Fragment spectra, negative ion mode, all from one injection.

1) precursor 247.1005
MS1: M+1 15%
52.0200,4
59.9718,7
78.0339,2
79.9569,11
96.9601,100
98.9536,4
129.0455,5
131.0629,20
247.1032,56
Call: Formula candidates: C11H19O4S-, score 0.09. Retention 0.4 min. Energy setting: 30.

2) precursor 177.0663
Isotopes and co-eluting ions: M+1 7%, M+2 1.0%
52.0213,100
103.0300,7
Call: Tentative composition C9H9N2O2-. This ion alone may not settle the call. Much of the strong signal is not assigned to this ion. Retention 0.4 min. Energy setting: 30.

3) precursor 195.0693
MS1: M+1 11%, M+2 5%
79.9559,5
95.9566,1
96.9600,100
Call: C7H15O4S-; most likely C7H16O4S as [M-H]-. No structure assigned. Class: Organic sulfuric acids and derivatives. (p = 0.86). Retention 0.4 min. Energy setting: 30.
Chance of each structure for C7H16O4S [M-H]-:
- heptyl hydrogen sulfate, CCCCCCCOS(=O)(=O)O (6%)
- [(2S)-5-methylhexan-2-yl] hydrogen sulfate, CC(C)CCC(C)OS(=O)(=O)O (5%)
- not listed (89%)
Peaks:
- 96.9600 HO4S- (C7H14 lost)

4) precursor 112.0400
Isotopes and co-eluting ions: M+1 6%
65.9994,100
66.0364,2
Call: C5H6NO2-; most likely C5H7NO2 as [M-H]-. No structure assigned. (p = 0.98). Retention 0.5 min. Energy setting: 30.
Chance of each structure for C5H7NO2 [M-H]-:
- Ethyl cyanoacetate, CCOC(=O)CC#N (41%)
- 1,3-dihydroxypyridine, OC1=CC=CN(O)C1 (7%)
- 3-amino-4-methyl-2H-furan-5-one, CC1=C(N)COC1=O (6%)
- 3-hydroxy-4-methyl-1,2-dihydropyrrol-5-one, CC1=C(O)CNC1=O (4%)
- not listed (42%)
Peaks:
- 65.9994 C3NO- (C2H6O lost)

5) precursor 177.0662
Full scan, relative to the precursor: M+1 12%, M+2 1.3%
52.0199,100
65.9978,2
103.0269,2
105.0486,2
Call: Tentative composition C9H9N2O2-. (p = 0.68). Retention 0.5 min. Energy setting: 30.
Peaks:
- 52.0199 C3H2N- (C6H7NO2 lost)

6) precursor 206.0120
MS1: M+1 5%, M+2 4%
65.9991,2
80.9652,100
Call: C6H8NO5S-; most likely C6H9NO5S as [M-H]-. No structure assigned. This scan alone may not settle the call. (p = 0.86). Retention 0.5 min. Energy setting: 30.
Peaks:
- 80.9652 HO3S- (C6H7NO2 lost)

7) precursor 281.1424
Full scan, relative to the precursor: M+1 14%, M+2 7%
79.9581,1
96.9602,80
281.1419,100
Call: C12H25O5S-; most likely C12H26O5S as [M-H]-. No structure assigned. Class: Organic sulfuric acids and derivatives. (p = 0.99). Retention 0.5 min. Energy setting: 30.
Chance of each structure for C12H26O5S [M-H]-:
- 12-hydroxydodecyl hydrogen sulfate, O=S(=O)(O)OCCCCCCCCCCCCO (12%)
- 2-hydroxydodecyl hydrogen sulfate, CCCCCCCCCCC(O)COS(=O)(=O)O (6%)
- not listed (82%)
Peaks:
- 281.1419 C12H25O5S- (precursor)
- 96.9602 HO4S- (C12H24O lost)

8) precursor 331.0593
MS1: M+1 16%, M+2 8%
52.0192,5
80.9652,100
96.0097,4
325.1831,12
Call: Tentative composition C12H15N2O7S-. (p = 0.68). Retention 0.5 min. Energy setting: 30.
Peaks:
- 80.9652 HO3S-
- 52.0192 C3H2N-

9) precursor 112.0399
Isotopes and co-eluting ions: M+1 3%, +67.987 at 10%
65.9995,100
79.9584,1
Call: The ion is C5H6NO2-. This scan alone may not settle the call. Retention 0.5 min. Energy setting: 30.

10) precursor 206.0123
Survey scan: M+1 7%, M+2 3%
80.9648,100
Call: C6H8NO5S-; most likely C6H9NO5S as [M-H]-. No structure assigned. This scan alone may not settle the call. (p = 0.86). Retention 0.5 min. Energy setting: 30.
Peaks:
- 80.9648 HO3S- (C6H7NO2 lost)

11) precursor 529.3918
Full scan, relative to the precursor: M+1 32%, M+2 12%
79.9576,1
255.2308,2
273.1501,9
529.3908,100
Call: Tentative composition C30H57O5S-. Retention 0.5 min. Energy setting: 30.

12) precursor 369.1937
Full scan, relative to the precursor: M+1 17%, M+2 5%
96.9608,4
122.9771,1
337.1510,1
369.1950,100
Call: C16H33O7S-; most likely C16H34O7S as [M-H]-. No structure assigned. (p = 0.72). Retention 0.5 min. Energy setting: 30.
Chance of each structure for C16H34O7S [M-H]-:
- 2-[2-(2-decoxyethoxy)ethoxy]ethyl hydrogen sulfate, CCCCCCCCCCOCCOCCOCCOS(=O)(=O)O (30%)
- not listed (70%)
Peaks:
- 369.1950 C16H33O7S- (precursor)
- 96.9608 HO4S-

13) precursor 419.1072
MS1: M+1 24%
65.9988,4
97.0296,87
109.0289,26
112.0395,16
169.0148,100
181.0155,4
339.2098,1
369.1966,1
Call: Low-mass fragments fit 112.0395 C5H6NO2-, 97.0296 C5H5O2-. Formula candidates: C19H19N2O9-, score 0.37. Retention 0.5 min. Energy setting: 30.

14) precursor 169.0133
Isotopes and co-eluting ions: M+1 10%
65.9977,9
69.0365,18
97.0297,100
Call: C7H5O5-; most likely C7H6O5 as [M-H]-. No structure assigned. (p = 0.90). Retention 0.5 min. Energy setting: 30.
Chance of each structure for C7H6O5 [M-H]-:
- 2-ethenyl-4-oxopent-2-enedioic acid, C=CC(=CC(=O)C(=O)O)C(=O)O (26%)
- 5-methylidene-2,6-dioxooxane-3-carboxylic acid, C=C1CC(C(=O)O)C(=O)OC1=O (12%)
- 4-oxo-6,8-dioxabicyclo[3.2.1]oct-2-ene-2-carboxylic acid, O=C(O)C1=CC(=O)C2OCC1O2 (11%)
- not listed (51%)
Peaks:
- 97.0297 C5H5O2- (C2O3 lost)

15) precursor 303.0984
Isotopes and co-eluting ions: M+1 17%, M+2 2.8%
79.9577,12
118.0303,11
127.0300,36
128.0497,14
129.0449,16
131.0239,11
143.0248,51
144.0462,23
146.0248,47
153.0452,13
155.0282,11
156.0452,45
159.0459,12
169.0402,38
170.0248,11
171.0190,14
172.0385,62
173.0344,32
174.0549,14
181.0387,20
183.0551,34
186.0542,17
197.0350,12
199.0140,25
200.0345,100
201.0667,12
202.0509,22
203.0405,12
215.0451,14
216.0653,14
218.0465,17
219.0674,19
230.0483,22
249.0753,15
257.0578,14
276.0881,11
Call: C15H15N2O5-; most likely C15H16N2O5 as [M-H]-. No structure assigned. (p = 0.82). Retention 0.5 min. Energy setting: 30.
Peaks:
- 276.0881 C14H14NO5- (HCN lost)
- 257.0578 C13H9N2O4- (C2H6O lost)
- 249.0753 C13H13O5- (C2H2N2 lost)
- 218.0465 C11H8NO4- (C4H7NO lost)
- 216.0653 C12H10NO3- (C3H5NO2 lost)
- 215.0451 C11H7N2O3- (C4H8O2 lost)
- 202.0509 C11H8NO3- (C4H7NO2 lost)
- 201.0667 C11H9N2O2- (C4H6O3 lost)
- 200.0345 C11H6NO3- (C4H9NO2 lost)
- 186.0542 C8H10O5-•
- 183.0551 C11H7N2O- (C4H8O4 lost)
- 181.0387 C8H7NO4-•
- 174.0549 C10H8NO2- (C5H7NO3 lost)
- 173.0344 C9H5N2O2- (C6H10O3 lost)
- 159.0459 C10H7O2- (C5H8N2O3 lost)
- 156.0452 C10H6NO- (C5H9NO4 lost)
- 144.0462 C9H6NO- (C6H9NO4 lost)
- 129.0449 C8H5N2- (C7H10O5 lost)
- 128.0497 C9H6N- (C6H9NO5 lost)
- 118.0303 C7H4NO- (C8H11NO4 lost)

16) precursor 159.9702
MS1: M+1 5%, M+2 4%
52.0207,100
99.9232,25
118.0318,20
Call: Tentative composition C4H2NO4S-. This scan alone may not settle the call. Retention 0.5 min. Energy setting: 30.

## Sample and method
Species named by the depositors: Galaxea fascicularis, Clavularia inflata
Instrument: ABI Sciex 6600 TripleTOF
Material: whole coral holobiont
Treatment: heat stress (33 °C)
Method: HILIC, negative mode
Time: 72 h
This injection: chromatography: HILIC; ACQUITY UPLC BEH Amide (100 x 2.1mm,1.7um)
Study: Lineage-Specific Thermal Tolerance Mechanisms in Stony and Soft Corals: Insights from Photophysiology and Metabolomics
